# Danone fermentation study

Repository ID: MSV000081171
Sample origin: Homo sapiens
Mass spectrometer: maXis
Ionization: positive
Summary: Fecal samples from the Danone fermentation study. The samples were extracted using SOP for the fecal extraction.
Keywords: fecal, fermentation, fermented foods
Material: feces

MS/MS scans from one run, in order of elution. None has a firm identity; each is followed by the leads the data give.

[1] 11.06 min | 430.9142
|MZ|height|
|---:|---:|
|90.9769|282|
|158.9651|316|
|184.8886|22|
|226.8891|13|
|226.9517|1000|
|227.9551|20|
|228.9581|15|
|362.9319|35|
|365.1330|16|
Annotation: Likely inorganic or metal-containing ion.

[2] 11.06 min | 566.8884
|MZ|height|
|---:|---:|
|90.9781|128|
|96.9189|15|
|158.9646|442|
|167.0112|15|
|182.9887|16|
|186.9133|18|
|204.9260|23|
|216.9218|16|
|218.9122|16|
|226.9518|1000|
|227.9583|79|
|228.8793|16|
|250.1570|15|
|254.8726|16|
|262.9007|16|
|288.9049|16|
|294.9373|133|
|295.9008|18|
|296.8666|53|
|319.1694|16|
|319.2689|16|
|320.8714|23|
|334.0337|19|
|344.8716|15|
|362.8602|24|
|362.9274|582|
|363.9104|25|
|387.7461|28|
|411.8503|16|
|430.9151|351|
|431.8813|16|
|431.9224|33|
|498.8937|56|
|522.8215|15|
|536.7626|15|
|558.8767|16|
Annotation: Likely inorganic or metal-containing ion.

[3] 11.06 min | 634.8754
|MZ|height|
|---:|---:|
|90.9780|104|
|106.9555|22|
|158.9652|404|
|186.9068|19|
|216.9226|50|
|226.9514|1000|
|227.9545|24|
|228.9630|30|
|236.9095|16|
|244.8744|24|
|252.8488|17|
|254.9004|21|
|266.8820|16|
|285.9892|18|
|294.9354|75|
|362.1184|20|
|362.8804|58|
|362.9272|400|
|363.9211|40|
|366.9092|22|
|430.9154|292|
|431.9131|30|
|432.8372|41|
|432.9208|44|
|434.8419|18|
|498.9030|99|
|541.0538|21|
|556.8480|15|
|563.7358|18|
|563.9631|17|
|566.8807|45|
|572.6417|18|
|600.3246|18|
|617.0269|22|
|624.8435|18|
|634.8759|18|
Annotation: Likely inorganic or metal-containing ion.

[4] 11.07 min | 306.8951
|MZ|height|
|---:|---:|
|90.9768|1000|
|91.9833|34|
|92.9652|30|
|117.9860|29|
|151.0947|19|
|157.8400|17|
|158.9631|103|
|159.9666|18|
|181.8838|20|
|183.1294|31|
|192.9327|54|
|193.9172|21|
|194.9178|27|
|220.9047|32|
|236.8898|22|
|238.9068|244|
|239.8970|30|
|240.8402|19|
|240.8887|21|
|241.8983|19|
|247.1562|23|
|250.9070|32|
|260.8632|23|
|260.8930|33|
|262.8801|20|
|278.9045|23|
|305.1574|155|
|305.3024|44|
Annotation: Likely inorganic or metal-containing ion.

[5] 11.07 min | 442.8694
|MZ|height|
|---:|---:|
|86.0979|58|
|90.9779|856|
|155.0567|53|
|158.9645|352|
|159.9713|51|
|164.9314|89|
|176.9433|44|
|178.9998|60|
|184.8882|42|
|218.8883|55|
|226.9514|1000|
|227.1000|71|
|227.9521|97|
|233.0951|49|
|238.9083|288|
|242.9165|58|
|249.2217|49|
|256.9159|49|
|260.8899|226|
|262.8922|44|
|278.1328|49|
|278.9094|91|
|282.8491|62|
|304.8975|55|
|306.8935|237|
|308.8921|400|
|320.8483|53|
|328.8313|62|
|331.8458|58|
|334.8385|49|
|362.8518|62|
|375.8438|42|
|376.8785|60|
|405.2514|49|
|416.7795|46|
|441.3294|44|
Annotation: Likely inorganic or metal-containing ion.

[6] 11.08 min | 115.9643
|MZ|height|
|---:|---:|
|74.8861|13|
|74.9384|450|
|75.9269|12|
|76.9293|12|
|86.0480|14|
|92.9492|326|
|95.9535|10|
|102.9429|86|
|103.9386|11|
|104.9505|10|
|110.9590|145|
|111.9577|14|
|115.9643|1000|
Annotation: Likely inorganic or metal-containing ion.

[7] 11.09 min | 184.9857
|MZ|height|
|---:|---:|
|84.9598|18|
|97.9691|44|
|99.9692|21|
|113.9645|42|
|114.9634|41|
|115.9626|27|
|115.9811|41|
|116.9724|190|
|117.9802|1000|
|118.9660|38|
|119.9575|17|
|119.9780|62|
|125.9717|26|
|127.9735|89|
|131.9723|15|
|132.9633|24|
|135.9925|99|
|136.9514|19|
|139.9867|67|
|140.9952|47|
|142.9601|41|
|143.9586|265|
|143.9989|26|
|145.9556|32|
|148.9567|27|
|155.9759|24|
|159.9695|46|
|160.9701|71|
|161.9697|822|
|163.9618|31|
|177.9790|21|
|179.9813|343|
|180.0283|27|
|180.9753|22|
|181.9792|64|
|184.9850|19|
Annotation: Likely inorganic or metal-containing ion.

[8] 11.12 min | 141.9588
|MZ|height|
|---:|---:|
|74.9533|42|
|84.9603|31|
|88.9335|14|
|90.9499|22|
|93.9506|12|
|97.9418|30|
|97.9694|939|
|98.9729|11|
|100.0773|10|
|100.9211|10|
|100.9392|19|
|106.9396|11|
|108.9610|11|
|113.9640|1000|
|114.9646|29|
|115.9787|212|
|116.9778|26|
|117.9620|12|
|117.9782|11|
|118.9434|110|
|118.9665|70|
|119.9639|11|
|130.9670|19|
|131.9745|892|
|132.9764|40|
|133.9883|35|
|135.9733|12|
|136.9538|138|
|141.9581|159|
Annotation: Likely inorganic or metal-containing ion.

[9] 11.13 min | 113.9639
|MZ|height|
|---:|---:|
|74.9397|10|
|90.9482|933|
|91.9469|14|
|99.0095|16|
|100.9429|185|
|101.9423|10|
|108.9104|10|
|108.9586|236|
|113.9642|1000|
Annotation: Likely inorganic or metal-containing ion.

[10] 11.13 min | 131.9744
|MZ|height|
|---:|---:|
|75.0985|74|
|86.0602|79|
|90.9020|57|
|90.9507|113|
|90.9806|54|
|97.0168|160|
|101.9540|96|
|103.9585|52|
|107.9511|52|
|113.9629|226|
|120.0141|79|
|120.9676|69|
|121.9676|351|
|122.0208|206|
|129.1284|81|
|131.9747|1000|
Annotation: Likely iron adduct ion: FeC2H6NO2+. This scan alone may not settle the call.

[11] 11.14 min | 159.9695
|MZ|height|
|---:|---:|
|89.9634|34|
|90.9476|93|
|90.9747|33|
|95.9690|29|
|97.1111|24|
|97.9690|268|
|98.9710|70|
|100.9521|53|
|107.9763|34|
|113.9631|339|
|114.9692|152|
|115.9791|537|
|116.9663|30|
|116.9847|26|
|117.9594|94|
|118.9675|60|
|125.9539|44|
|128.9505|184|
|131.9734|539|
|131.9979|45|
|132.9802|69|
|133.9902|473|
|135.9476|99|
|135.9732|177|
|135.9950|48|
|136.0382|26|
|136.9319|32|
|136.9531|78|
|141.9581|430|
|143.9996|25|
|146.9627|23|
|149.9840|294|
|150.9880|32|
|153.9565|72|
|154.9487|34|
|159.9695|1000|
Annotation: Likely inorganic or metal-containing ion.

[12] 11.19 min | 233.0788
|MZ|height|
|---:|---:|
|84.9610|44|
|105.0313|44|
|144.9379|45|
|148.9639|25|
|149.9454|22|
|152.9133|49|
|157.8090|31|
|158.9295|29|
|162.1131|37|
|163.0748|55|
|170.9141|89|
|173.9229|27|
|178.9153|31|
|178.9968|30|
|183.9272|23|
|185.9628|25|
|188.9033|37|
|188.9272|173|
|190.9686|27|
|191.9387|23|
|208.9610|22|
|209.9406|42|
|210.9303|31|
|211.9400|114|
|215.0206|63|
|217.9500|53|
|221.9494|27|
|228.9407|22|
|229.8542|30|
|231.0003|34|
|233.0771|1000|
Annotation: Tentative composition C11H14NaO4+. Another ion of the same compound would help confirm this.

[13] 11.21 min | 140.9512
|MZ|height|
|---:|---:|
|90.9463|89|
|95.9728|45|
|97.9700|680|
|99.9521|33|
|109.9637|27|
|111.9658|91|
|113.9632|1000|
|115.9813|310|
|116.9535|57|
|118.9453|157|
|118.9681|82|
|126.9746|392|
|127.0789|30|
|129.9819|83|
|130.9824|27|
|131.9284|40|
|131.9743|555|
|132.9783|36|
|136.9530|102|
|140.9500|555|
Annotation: Likely inorganic or metal-containing ion.

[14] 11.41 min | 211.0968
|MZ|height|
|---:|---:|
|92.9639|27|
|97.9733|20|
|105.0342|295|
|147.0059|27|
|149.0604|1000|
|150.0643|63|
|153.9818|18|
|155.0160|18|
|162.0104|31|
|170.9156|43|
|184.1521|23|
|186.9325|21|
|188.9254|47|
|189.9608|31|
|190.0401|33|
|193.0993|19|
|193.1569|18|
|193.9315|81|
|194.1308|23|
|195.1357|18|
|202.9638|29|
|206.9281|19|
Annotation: Likely 2-(2-Hydroxyethoxy)ethyl benzoate, O=C(OCCOCCO)c1ccccc1 (C11H14O4, [M+H]+). Class: Benzene and substituted derivatives. This scan alone may not settle the call.
Candidates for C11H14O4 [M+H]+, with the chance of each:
- 2-(2-Hydroxyethoxy)ethyl benzoate, O=C(OCCOCCO)c1ccccc1, p=0.73
- other, p=0.27
Annotated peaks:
- 105.0342 C7H5O+ benzoyl
- 149.0604 C9H9O2+ loss of C2H6O2

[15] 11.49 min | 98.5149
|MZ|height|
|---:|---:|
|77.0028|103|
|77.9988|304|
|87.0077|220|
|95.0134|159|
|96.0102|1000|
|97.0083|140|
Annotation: Unassigned.
